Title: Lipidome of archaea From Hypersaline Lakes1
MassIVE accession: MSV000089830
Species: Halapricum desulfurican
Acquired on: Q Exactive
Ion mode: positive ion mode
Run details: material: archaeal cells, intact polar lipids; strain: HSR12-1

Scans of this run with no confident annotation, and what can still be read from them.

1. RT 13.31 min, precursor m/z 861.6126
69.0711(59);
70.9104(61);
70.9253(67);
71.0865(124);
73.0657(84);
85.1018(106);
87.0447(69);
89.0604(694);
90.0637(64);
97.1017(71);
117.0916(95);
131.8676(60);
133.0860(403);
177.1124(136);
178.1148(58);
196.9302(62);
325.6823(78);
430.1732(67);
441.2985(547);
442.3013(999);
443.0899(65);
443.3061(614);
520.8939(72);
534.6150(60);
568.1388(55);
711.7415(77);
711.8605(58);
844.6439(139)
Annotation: By mass alone: 117.0916 C6H13O2+, 97.1017 C7H13+, 89.0604 C4H9O2+, 87.0447 C4H7O2+, 85.1018 C6H13+. Often a marker: 89.0604 (polyethylene glycol unit); isomers are possible.

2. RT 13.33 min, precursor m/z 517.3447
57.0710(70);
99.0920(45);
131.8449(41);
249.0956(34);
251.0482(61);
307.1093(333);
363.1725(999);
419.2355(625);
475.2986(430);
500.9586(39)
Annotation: Best ion formula, uncertain: C31H50O4P+.

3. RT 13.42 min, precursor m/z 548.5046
56.0024(53);
70.9103(61);
103.8562(56);
107.0498(904) <C7H7O+>;
126.1395(80);
136.1079(62);
149.0603(999) <C9H9O2+>;
163.1118(104) <C11H15O+>;
167.0708(428) <C9H11O3+>;
197.0010(71);
205.1241(67) <C13H17O2+>;
220.9339(64);
419.3519(623);
443.0691(92);
444.4424(72) <C27H58NO3+>;
475.4154(300) <C31H55O3+ loss of C4H11N>;
484.4952(74)
Annotation: [M+NH4]+ of C35H62O3; probably Irganox 1076, CCCCCCCCCCCCCCCCCCOC(=O)CCc1cc(C(C)(C)C)c(O)c(C(C)(C)C)c1 or a near isomer. Confidence 0.72.
Possible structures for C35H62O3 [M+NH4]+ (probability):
- 0.72 Irganox 1076, CCCCCCCCCCCCCCCCCCOC(=O)CCc1cc(C(C)(C)C)c(O)c(C(C)(C)C)c1
- 0.05 octadecyl 3-(2,3-ditert-butyl-4-hydroxyphenyl)propanoate, CCCCCCCCCCCCCCCCCCOC(=O)CCc1ccc(O)c(C(C)(C)C)c1C(C)(C)C
- 0.23 not listed
